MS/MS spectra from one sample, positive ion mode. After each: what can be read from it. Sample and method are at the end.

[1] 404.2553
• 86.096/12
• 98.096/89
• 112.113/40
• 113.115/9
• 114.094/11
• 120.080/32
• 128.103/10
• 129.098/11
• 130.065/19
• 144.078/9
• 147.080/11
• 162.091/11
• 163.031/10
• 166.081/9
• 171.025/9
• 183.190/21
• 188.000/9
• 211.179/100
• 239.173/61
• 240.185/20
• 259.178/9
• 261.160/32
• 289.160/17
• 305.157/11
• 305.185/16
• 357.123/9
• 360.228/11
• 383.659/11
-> Ion formula probably C22H34N3O4+. It comes off at 187 s.
Peak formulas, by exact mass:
- 86.096 C5H12N+
- 98.096 C6H12N+
- 112.113 C7H14N+
- 130.065 C9H8N+
- 144.078 C5H10N3O2+
- 147.080 C10H11O+
- 162.091 C10H12NO+
- 261.160 C15H21N2O2+
- 289.160 C21H21O+
- 305.185 C17H25N2O3+
- 360.228 C20H30N3O3+
Candidates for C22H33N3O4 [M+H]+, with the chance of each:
- CC(C)C(N)C(=O)NCC1CCC(C(=O)NC(Cc2ccccc2)C(=O)O)CC1 0.44
- O=C(CCCCCNC(=O)NC1CCCCC1)NC(Cc1ccccc1)C(=O)O 0.04
- other 0.52

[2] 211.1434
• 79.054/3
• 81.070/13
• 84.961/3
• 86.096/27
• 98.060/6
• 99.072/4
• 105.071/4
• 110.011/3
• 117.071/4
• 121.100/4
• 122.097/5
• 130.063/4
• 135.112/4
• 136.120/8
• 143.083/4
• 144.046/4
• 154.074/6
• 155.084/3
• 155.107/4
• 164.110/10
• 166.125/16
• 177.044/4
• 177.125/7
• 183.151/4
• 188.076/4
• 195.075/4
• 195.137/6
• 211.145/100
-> Ion formula probably C11H19N2O2+. This scan alone may not settle the call. It comes off at 187 s.

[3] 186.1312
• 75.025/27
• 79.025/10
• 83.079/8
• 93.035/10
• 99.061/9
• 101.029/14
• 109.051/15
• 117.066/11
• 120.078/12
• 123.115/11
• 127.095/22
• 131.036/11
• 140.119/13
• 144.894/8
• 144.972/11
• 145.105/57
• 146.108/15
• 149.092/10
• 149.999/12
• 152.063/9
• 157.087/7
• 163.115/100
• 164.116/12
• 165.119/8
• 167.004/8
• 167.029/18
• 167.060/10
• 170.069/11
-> Formula: undetermined. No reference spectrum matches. It comes off at 187 s.

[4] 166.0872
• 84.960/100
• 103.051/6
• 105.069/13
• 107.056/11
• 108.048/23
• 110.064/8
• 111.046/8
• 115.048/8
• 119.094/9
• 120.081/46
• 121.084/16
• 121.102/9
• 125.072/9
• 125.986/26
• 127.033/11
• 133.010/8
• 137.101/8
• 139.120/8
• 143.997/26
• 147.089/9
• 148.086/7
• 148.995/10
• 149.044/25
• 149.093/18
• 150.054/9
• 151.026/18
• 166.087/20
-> Likely formula C9H11NO2 ([M+H]+, ion C9H12NO2+). Some main peaks are unassigned, so the spectrum may be mixed. It comes off at 188 s.

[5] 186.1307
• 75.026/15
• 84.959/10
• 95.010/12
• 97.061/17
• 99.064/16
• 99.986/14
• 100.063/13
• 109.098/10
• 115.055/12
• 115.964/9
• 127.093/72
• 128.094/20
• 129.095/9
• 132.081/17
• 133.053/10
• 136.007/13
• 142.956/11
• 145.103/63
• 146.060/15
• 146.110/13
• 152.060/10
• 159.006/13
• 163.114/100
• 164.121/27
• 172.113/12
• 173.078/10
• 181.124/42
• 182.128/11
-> Small ions: 115.055 C9H7+. Formula: undetermined. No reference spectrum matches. It comes off at 190 s.

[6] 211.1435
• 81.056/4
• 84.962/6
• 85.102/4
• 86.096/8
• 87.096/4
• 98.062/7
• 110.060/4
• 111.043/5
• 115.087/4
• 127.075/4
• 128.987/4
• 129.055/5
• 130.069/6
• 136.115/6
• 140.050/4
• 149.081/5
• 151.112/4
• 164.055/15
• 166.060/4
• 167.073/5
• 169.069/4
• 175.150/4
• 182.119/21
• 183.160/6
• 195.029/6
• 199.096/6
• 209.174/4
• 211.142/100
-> Small ions: 151.112 C10H15O+, 115.087 C5H11N2O+, 86.096 C5H12N+. Formula: undetermined. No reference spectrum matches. It comes off at 191 s.

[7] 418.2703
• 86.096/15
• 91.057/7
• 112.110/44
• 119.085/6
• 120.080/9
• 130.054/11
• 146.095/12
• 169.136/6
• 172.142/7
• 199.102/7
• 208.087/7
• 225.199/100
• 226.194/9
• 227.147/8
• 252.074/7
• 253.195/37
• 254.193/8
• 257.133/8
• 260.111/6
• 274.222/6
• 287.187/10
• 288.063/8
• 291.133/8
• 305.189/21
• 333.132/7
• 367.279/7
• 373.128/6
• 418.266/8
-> Ion formula probably C23H36N3O4+. Some main peaks are unassigned, so the spectrum may be mixed. It comes off at 192 s.

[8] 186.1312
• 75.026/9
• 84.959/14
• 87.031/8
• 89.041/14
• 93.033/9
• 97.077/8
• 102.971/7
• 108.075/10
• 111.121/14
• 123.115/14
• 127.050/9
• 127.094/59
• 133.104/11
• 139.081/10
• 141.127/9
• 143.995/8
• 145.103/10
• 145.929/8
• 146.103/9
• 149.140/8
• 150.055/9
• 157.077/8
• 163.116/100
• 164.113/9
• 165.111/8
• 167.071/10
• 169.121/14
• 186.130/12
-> Small ions: 149.140 C5H17N4O+. Formula: undetermined. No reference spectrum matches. It comes off at 193 s.

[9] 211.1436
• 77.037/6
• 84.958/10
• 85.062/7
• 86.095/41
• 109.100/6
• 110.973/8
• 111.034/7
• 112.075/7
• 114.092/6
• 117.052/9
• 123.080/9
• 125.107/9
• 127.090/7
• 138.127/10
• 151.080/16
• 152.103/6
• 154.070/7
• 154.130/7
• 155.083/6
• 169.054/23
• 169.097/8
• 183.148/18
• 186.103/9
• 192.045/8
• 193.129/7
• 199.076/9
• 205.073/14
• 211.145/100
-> The ion is C11H19N2O2+. This scan alone may not settle the call. It comes off at 193 s.

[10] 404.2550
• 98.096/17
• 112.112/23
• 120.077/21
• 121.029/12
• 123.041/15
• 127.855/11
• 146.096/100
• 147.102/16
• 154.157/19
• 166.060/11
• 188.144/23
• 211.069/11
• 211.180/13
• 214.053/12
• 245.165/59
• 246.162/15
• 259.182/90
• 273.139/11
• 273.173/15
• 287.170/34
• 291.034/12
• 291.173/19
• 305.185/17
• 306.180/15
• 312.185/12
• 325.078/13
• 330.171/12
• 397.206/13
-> [M+H]+ of C22H33N3O4; best candidate, uncertain: CC(C)C(N)C(=O)NCC1CCC(C(=O)NC(Cc2ccccc2)C(=O)O)CC1. This scan alone may not settle the call. It comes off at 193 s.
Peak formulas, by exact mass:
- 98.096 C6H12N+
- 112.112 C7H14N+
- 120.077 C3H10N3O2+
- 121.029 C7H5O2+
- 123.041 C2H7N2O4+
- 146.096 C10H12N+
- 188.144 C13H18N+
- 211.180 C12H23N2O+
- 245.165 C15H21N2O+
- 246.162 C16H22O2+•
- 259.182 C16H23N2O+
- 273.139 C19H17N2+
- 273.173 C17H23NO2+•
- 305.185 C17H25N2O3+
- 306.180 C16H24N3O3+
- 312.185 C19H24N2O2+•
- 330.171 C19H24NO4+
Candidates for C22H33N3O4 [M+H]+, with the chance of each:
- CC(C)C(N)C(=O)NCC1CCC(C(=O)NC(Cc2ccccc2)C(=O)O)CC1 0.60
- other 0.40

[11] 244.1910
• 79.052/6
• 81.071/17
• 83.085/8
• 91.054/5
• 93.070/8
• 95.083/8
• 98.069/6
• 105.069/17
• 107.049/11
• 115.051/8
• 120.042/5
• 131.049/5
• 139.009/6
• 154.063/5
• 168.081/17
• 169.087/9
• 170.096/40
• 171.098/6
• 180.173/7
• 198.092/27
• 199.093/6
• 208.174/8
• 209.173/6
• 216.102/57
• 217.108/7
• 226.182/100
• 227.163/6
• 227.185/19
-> Likely formula C13H25NO3 ([M+H]+, ion C13H26NO3+). Some main peaks are unassigned, so the spectrum may be mixed. It comes off at 193 s.

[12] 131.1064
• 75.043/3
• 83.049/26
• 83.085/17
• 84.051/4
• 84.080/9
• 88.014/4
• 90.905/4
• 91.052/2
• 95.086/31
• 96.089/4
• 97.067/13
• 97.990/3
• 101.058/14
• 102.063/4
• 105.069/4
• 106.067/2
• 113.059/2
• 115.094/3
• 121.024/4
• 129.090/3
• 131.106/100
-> Losses from the precursor: 2 H2O to 95.086. Small ions: 83.085 C6H11+. Formula: undetermined. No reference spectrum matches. It comes off at 194 s.

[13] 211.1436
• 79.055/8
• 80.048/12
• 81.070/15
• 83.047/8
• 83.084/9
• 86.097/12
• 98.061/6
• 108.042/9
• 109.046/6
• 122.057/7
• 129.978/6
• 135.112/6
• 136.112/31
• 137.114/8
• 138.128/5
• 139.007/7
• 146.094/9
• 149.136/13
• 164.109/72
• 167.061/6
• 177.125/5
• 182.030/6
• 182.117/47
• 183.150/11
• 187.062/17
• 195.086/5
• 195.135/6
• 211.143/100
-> The ion is C11H19N2O2+. This scan alone may not settle the call. It comes off at 194 s.

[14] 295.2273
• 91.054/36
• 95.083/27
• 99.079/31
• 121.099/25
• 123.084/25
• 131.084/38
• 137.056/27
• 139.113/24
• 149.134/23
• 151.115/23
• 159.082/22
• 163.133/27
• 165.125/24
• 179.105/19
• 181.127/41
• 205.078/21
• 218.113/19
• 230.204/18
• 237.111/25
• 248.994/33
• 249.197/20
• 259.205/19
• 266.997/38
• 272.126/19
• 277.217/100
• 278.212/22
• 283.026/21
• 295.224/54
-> Losses from the precursor: H2O to 277.217, 2 H2O to 259.205. Small ions: 163.133 C8H19O3+, 139.113 C9H15O+, 91.054 C7H7+. Formula: undetermined. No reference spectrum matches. It comes off at 196 s.

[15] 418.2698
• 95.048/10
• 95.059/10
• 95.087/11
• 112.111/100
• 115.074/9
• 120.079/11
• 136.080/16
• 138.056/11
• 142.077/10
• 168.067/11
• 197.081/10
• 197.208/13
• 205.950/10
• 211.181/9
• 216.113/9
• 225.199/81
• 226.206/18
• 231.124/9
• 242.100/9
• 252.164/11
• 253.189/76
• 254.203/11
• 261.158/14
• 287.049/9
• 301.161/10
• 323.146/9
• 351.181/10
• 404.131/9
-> Small ions: 168.067 C8H10NO3+. Formula: undetermined. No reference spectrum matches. It comes off at 196 s.

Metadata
Sample origin: Slackia isoflavoniconvertens
MS platform: maXis
Preparation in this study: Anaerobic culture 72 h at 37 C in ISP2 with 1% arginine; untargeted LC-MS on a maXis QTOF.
Setting: anaerobic, 37 C
Strain: OB21GAM31
Method: maXis
Medium: ISP2 with 1% arginine
Time: 72 h
Title: UCSF E lenta cultures of 30 isolates
Keywords: culture
Repository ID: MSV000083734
